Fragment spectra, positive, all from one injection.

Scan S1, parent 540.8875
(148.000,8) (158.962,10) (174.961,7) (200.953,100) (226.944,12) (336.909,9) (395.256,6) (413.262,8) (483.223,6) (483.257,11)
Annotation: Reads as inorganic or metal-containing ion. (p = 0.80). Retention 739 s.

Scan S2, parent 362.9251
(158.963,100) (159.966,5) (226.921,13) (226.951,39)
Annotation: Reads as inorganic or metal-containing ion. (p = 0.80). Retention 736 s.

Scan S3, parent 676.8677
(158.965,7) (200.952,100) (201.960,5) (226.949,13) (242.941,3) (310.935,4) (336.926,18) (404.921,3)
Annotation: Reads as inorganic or metal-containing ion. (p = 0.80). Retention 738 s.

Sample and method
Source given for the study: animalia
Instrument: maXis
Preparation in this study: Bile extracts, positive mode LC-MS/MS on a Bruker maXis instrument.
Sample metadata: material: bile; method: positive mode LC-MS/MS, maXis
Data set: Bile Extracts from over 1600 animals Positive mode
